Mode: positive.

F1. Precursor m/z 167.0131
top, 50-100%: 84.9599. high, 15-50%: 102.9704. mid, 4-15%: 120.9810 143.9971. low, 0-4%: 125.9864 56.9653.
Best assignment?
Likely calcium adduct ion: CaC5H7N2O2+. It comes off at 233 s.

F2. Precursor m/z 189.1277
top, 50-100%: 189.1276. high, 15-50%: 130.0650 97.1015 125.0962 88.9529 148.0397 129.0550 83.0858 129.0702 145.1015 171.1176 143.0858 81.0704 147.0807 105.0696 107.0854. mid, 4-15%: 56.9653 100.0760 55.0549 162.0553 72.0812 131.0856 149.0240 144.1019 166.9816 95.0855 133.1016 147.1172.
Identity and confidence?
Composition C13H17O+; not identified further. It comes off at 234 s.
Fragment ions: 55.0549 C4H7+; 81.0704 C6H9+; 83.0858 C6H11+; 95.0855 C7H11+ (loss of C6H6O); 97.1015 C7H13+ (loss of C6H4O); 105.0696 C8H9+ (loss of C5H8O); 107.0854 C8H11+ (loss of C5H6O); 125.0962 C8H13O+ (loss of C5H4); 129.0702 C10H9+ (loss of C3H8O); 131.0856 C10H11+ (loss of C3H6O); 133.1016 C10H13+ (loss of C3H4O); 143.0858 C11H11+ (loss of C2H6O); 145.1015 C11H13+ (loss of C2H4O); 147.0807 C10H11O+ (loss of C3H6); 147.1172 C11H15+ (loss of C2H2O); 171.1176 C13H15+ (loss of H2O); 189.1276 C13H17O+ precursor

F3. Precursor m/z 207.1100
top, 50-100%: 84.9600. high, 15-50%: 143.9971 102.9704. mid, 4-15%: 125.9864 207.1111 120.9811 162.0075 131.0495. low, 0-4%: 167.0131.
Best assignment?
Best ion formula, uncertain: C9H16N2NaO2+. Another ion of the same compound would help confirm this. Some main peaks are unassigned, so the spectrum may be mixed. It comes off at 236 s.

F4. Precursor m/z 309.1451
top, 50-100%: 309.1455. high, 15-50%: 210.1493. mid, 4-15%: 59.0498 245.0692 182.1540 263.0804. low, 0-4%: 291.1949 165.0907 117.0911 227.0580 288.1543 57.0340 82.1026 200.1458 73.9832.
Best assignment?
Best ion formula, uncertain: C15H21N2O5+. This spectrum alone may not be enough to confirm it. It comes off at 236 s.
Fragment ions: 57.0340 C3H5O+; 59.0498 C3H7O+; 117.0911 C6H13O2+; 165.0907 C10H13O2+; 210.1493 C12H20NO2+ (loss of C3HNO3); 245.0692 C13H11NO4+•; 263.0804 C13H13NO5+•; 309.1455 C15H21N2O5+ precursor

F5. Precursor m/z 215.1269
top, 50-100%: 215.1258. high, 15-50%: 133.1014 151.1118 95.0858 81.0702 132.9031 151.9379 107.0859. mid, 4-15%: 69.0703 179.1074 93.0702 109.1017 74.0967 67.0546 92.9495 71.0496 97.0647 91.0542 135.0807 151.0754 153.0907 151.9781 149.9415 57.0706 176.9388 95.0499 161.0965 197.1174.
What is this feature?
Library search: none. No confident formula. Losses from the precursor: H2O to 197.1174, CH2O2 + H2O to 151.1118. Small ions: 109.1017 C8H13+, 107.0859 C8H11+, 95.0858 C7H11+, 95.0499 C6H7O+, 93.0702 C7H9+, 81.0702 C6H9+, 74.0967 C4H12N+, 71.0496 C4H7O+, 69.0703 C5H9+, 67.0546 C5H7+, 57.0706 C4H9+. It comes off at 236 s.

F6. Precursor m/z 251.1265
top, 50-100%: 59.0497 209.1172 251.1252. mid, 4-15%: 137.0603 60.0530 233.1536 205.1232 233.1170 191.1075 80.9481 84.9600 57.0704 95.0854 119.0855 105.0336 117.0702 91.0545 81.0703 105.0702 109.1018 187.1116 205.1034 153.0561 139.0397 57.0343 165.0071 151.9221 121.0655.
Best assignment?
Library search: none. No confident formula. Losses from the precursor: H2O to 233.1170. Small ions: 119.0855 C9H11+, 117.0702 C9H9+, 109.1018 C8H13+, 105.0702 C8H9+, 95.0854 C7H11+, 91.0545 C7H7+, 81.0703 C6H9+, 59.0497 C3H7O+, 57.0704 C4H9+, 57.0343 C3H5O+. It comes off at 237 s.

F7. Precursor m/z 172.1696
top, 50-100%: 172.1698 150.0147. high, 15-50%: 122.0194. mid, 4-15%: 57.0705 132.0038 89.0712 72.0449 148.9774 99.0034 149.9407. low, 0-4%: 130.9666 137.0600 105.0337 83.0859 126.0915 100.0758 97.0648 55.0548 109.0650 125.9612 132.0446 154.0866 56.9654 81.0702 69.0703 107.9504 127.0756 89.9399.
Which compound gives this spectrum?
C10H22NO+; most likely C10H21NO as [M+H]+. No structure assigned. It comes off at 237 s.

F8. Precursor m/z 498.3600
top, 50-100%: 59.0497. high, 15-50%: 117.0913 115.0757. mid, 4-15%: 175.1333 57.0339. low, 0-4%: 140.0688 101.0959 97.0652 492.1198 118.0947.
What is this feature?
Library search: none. Ranked ion formulas (unconfirmed): C31H48NO4+, score 0.49; C28H52NO4S+, score 0.12. Small ions: 115.0757 C6H11O2+, 59.0497 C3H7O+, 57.0339 C3H5O+. It comes off at 238 s.

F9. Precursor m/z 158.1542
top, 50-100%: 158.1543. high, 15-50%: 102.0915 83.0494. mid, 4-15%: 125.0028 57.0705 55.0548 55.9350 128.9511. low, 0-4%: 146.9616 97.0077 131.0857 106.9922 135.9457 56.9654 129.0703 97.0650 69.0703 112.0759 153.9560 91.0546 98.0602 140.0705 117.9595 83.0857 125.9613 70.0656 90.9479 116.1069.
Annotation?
C9H20NO+; most likely C9H19NO as [M+H]+. No structure assigned. It comes off at 240 s.
Fragment ions: 55.0548 C4H7+; 57.0705 C4H9+; 69.0703 C5H9+ (loss of C4H11NO); 83.0494 C5H7O+ (loss of C4H13N); 102.0915 C5H12NO+ (loss of C4H8); 158.1543 C9H20NO+ precursor

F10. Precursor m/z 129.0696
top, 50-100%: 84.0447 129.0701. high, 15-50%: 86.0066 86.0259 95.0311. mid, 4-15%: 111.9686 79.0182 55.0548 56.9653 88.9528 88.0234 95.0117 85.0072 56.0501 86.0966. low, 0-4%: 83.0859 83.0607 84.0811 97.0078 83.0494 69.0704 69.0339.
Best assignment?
Best ion formula, uncertain: C10H9+. Some main peaks are unassigned, so the spectrum may be mixed. It comes off at 241 s.

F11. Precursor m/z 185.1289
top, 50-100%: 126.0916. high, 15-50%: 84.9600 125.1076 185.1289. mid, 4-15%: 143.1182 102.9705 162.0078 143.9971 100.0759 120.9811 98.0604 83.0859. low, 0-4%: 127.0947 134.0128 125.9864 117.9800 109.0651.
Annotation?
C9H17N2O2+; most likely C9H16N2O2 as [M+H]+. No structure assigned. It comes off at 242 s.
Fragment ions: 83.0859 C6H11+; 98.0604 C5H8NO+ (loss of C4H9NO); 100.0759 C5H10NO+ (loss of C4H7NO); 125.1076 C7H13N2+ (loss of C2H4O2); 126.0916 C7H12NO+ (loss of C2H5NO); 143.1182 C7H15N2O+ (loss of C2H2O); 185.1289 C9H17N2O2+ precursor
Possible structures for C9H16N2O2 [M+H]+ (probability): 51% N-[3-(2-oxopyrrolidin-1-yl)propyl]acetamide, CC(=O)NCCCN1CCCC1=O; 49% not listed

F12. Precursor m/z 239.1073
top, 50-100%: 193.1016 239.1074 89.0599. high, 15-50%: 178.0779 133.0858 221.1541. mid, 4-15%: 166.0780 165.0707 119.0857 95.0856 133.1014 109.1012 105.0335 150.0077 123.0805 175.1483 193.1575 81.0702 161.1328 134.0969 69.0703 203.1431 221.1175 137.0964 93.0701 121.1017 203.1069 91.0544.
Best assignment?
C16H15O2+; most likely C16H14O2 as [M+H]+. No structure assigned. It comes off at 243 s.
Fragment ions: 69.0703 C5H9+; 81.0702 C6H9+; 91.0544 C7H7+; 93.0701 C7H9+; 105.0335 C7H5O+; 119.0857 C9H11+; 123.0805 C8H11O+; 165.0707 C13H9+ (loss of C3H6O2); 166.0780 C13H10+•; 178.0779 C14H10+•; 193.1016 C15H13+ (loss of CH2O2); 239.1074 C16H15O2+ precursor
Possible structures (probability): 13% Cicloprofen, CC(C(=O)O)c1ccc2c(c1)Cc1ccccc1-2 as [M+H]+; 5% 2-[4-[hydroxy(phenyl)methyl]phenyl]propanoic acid, CC(C(=O)O)c1ccc(C(O)c2ccccc2)cc1 as [M+H-H2O]+; 82% not listed

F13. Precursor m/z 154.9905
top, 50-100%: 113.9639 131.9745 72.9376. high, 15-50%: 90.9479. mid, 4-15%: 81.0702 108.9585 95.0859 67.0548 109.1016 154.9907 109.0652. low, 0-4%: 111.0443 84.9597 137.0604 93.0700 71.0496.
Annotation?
Likely inorganic or metal-containing ion. It comes off at 244 s.

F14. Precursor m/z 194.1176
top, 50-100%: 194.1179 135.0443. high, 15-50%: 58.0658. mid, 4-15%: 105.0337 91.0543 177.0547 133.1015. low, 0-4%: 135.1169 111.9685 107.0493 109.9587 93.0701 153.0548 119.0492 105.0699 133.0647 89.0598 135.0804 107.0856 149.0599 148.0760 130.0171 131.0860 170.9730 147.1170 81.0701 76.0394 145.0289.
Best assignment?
C11H16NO2+; most likely C11H15NO2 as [M+H]+. No structure assigned. It comes off at 246 s.
Fragment ions: 58.0658 C3H8N+; 91.0543 C7H7+; 93.0701 C7H9+; 105.0337 C7H5O+ (loss of C4H11NO); 105.0699 C8H9+ (loss of C3H7NO2); 107.0493 C7H7O+ (loss of C4H9NO); 107.0856 C8H11+ (loss of C3H5NO2); 119.0492 C8H7O+ (loss of C3H9NO); 133.0647 C9H9O+ (loss of C2H7NO); 133.1015 C10H13+ (loss of CH3NO2); 135.0443 C8H7O2+ (loss of C3H9N); 135.0804 C9H11O+ (loss of C2H5NO); 135.1169 C10H15+ (loss of CHNO2); 194.1179 C11H16NO2+ precursor

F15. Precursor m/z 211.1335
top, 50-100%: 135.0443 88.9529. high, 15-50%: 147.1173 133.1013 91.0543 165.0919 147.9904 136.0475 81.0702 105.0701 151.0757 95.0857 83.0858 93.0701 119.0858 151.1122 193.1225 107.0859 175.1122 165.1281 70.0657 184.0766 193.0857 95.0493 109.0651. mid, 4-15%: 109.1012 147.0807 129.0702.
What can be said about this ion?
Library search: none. No confident formula. Losses from the precursor: H2O to 193.1225, C2H6O to 165.0919, C2H4O2 to 151.1122, CH2O2 + H2O to 147.1173. Small ions: 165.1281 C11H17O+, 165.0919 C10H13O2+, 151.1122 C10H15O+, 147.1173 C11H15+, 133.1013 C10H13+, 119.0858 C9H11+, 109.1012 C8H13+, 109.0651 C7H9O+, 107.0859 C8H11+, 105.0701 C8H9+, 95.0857 C7H11+, 93.0701 C7H9+, 91.0543 C7H7+, 83.0858 C6H11+, 81.0702 C6H9+. Commonly read as 91.0543 (benzyl or tropylium), though other structures fit. It comes off at 248 s.

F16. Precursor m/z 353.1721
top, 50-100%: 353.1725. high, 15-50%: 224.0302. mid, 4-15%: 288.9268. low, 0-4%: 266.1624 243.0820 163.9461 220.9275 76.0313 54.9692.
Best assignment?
Best ion formula, uncertain: C20H26NaO4+. This scan alone may not settle the call. It comes off at 248 s.

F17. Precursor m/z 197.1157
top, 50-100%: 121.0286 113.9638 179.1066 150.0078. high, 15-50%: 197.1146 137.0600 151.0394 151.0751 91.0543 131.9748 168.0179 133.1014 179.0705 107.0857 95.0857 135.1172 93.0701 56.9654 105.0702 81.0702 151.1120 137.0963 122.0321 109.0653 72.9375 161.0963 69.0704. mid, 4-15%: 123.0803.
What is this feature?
Best ion formula, uncertain: C9H18NaO3+. This spectrum alone may not be enough to confirm it. Some main peaks are unassigned, so the spectrum may be mixed. It comes off at 250 s.

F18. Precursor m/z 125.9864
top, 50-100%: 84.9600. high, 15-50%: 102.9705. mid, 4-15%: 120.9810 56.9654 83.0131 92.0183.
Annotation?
Likely calcium adduct ion: CaC3H4NO2+. It comes off at 252 s.

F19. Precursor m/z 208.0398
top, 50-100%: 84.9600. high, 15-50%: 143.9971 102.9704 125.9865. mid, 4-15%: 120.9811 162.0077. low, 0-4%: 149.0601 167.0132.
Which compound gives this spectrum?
Likely calcium adduct ion: CaC7H10N3O2+. It comes off at 252 s.

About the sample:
Mass spectrometer: Q Exactive
Study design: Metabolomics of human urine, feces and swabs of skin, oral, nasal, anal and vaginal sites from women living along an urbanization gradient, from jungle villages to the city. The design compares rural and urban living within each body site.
Sample metadata: run type: blank; method: C18 positive ESI, Q Exactive
Study: Amerindians UrbanizationGradient
Tags: feces, urine, skin, urban
Accession: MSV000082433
